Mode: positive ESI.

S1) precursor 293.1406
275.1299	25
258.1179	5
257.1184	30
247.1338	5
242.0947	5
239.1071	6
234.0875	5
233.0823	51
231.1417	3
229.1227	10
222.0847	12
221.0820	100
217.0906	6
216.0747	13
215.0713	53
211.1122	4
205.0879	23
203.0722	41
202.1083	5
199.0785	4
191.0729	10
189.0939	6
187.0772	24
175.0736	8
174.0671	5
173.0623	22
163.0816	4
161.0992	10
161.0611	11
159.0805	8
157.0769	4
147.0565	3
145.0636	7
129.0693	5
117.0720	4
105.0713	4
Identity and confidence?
Mass differences fit H2O to 275.1299, 2 H2O to 257.1184. Fragment formulas: 275.1299 C16H19O4+, 257.1184 C16H17O3+, 233.0823 C13H13O4+, 221.0820 C12H13O4+, 215.0713 C13H11O3+, 203.0722 C12H11O3+. Likely formula C16H20O5 ([M+H]+, ion C16H21O5+). Confidence 0.76. tR 264 s.

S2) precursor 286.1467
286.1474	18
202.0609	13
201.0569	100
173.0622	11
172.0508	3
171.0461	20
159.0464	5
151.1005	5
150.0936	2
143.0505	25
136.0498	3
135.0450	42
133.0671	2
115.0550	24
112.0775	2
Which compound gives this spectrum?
Composition C17H20NO3+; not identified further. tR 342 s.

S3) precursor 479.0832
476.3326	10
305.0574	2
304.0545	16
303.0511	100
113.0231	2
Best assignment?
Mass differences fit C6H8O6 to 303.0511. [M+H]+ of C21H18O13; probably Quercetin-3-O-glucuronide, O=C(O)C1OC(Oc2c(-c3ccc(O)c(O)c3)oc3cc(O)cc(O)c3c2=O)C(O)C(O)C1O or a near isomer. Confidence 0.84. tR 214 s.
Ranked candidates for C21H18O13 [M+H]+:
  Quercetin-3-O-glucuronide, O=C(O)C1OC(Oc2c(-c3ccc(O)c(O)c3)oc3cc(O)cc(O)c3c2=O)C(O)C(O)C1O 0.84
  other 0.16

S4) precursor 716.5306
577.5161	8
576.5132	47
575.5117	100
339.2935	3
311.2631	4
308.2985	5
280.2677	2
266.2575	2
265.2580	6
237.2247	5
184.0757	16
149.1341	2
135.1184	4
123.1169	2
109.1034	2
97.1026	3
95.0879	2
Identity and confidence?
Mass differences fit C2H8NO4P to 575.5117. Composition C39H75NO8P+; not identified further. tR 375 s.

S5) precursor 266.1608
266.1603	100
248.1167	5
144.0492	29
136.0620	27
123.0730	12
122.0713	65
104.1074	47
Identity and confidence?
Mass differences fit C6H10O5 to 104.1074. By mass alone: 122.0713 C6H8N3+, 104.1074 C5H14NO+. Often a marker: 104.1074 (choline); isomers are possible. No confident formula. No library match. tR 15 s.

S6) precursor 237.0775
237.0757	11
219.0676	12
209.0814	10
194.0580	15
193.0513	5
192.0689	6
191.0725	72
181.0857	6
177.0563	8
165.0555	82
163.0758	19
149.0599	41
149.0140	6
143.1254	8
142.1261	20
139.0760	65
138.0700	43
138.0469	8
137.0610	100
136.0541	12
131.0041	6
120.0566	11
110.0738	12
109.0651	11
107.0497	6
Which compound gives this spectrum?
Mass differences fit H2O to 219.0676, CO to 209.0814, CH2O2 to 191.0725, C2H2O3 to 163.0758. Ion formula probably C12H13O5+. Confidence 0.79. tR 269 s.
Ranked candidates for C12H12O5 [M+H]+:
  3-Hydroxymethyl-6,8-dimethoxycoumarin, COc1cc(OC)c2oc(=O)c(CO)cc2c1 0.08
  Sporulosaldein B, COc1c(C=O)c(O)cc(CC(C)=O)c1C=O 0.03
  CC(=O)c1cc2c(cc1O)OC(C(=O)O)CC2 0.03
  other 0.86

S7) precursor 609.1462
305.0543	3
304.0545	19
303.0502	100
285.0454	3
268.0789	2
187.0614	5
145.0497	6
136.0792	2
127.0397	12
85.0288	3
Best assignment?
[M+H]+ of C27H28O16; a weak lead is CC(O)(CC(=O)O)CC(=O)OCC1OC(Oc2c(-c3ccc(O)c(O)c3)oc3cc(O)cc(O)c3c2=O)C(O)C(O)C1O or something close to it. Confidence 0.52. tR 218 s.
Ranked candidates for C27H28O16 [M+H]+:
  CC(O)(CC(=O)O)CC(=O)OCC1OC(Oc2c(-c3ccc(O)c(O)c3)oc3cc(O)cc(O)c3c2=O)C(O)C(O)C1O 0.35
  other 0.65

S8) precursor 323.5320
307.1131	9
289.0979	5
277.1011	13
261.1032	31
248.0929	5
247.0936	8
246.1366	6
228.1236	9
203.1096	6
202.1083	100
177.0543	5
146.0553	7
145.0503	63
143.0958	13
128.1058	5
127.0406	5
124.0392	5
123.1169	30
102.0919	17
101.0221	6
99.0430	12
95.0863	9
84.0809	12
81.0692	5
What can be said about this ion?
By mass alone: 123.1169 C9H15+, 95.0863 C7H11+, 84.0809 C5H10N+. No confident formula. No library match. tR 205 s.

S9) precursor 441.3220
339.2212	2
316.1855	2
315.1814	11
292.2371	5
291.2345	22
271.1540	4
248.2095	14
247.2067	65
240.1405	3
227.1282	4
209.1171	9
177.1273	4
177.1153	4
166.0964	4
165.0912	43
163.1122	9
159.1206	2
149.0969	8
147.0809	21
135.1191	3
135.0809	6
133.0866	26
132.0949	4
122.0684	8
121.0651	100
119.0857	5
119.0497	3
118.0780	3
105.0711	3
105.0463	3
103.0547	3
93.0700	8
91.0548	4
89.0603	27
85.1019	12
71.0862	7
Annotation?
Main product ions: 247.2067 C17H27O+, 165.0912 C10H13O2+, 121.0651 C8H9O+. [M+H]+ of C25H44O6; a weak lead is CCCCCCCCCc1ccc(OCCOCCOCCOCCOCCO)cc1 or something close to it. Confidence 0.52. tR 434 s.
Ranked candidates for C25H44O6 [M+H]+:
  CCCCCCCCCc1ccc(OCCOCCOCCOCCOCCO)cc1 0.21
  CCCCCCC(C)(C)c1ccc(OCCOCCOCCOCCOCCO)cc1 0.09
  CCC(C)CCC(CC)c1ccc(OCCOCCOCCOCCOCCO)cc1 0.04
  other 0.66

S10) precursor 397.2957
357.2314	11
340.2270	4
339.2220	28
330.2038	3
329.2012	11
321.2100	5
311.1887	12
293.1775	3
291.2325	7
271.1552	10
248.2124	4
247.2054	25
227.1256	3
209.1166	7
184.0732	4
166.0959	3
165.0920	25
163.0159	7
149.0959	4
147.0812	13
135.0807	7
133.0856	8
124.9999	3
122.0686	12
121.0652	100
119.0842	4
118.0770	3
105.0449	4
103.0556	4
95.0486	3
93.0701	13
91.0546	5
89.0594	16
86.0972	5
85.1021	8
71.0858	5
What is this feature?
[M+H]+ of C23H40O5; a weak lead is nonoxynol 4, CCCCCCCCCc1ccc(OCCOCCOCCOCCO)cc1 or something close to it. Confidence 0.50. tR 435 s.
Ranked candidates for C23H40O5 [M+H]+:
  CCCCCCC(C)(C)c1ccc(OCCOCCOCCOCCO)cc1 0.25
  nonoxynol 4, CCCCCCCCCc1ccc(OCCOCCOCCOCCO)cc1 0.19
  other 0.56

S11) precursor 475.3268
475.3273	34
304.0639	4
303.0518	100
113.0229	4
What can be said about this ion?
Composition C24H44N4NaO4+; not identified further. This ion alone may not settle the call. Some main peaks are unassigned, so the spectrum may be mixed. tR 214 s.

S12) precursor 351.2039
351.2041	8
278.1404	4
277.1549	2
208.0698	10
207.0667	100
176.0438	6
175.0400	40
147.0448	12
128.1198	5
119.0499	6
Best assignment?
Likely formula C17H26N4O4 ([M+H]+, ion C17H27N4O4+). Confidence 0.84. tR 188 s.
Ranked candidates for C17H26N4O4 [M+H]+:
  CNC(=N)NCCCCNC(=O)C=Cc1cc(OC)c(O)c(OC)c1 (in silico) 0.11
  other 0.89

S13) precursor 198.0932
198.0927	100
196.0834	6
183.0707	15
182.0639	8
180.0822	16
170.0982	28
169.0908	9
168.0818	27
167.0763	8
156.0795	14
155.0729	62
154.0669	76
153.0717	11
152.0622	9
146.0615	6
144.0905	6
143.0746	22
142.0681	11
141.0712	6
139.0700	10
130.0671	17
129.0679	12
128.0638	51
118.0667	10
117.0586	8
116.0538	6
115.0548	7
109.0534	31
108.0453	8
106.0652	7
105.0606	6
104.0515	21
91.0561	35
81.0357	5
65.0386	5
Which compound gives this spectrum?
Mass differences fit H2O to 180.0822, CO to 170.0982, CH2O to 168.0818, CH3NO to 153.0717. Ion formula probably C13H12NO+. The call may need more than this one scan. Some main peaks are unassigned, so the spectrum may be mixed. tR 318 s.

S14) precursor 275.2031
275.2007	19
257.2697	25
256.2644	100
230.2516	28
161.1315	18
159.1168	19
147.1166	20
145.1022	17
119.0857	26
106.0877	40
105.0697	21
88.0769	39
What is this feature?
By mass alone: 145.1022 C11H13+. No confident formula. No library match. tR 325 s.

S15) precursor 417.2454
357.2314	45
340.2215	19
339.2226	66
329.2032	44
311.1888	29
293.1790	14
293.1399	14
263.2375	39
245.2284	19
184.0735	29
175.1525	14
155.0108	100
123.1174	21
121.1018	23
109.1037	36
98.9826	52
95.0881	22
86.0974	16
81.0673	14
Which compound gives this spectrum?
By mass alone: 123.1174 C9H15+, 121.1018 C9H13+, 86.0974 C5H12N+. No confident formula. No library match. tR 417 s.

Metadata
Source given for the study: food metagenome
Acquired on: maXis
Preparation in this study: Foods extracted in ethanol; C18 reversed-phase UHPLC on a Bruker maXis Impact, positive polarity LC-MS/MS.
Sample: method: C18 RP-UHPLC, positive mode, maXis Impact; extract: ethanol; material: food; dose: 1x dilution
Data set: FOOD Project - Plate 1
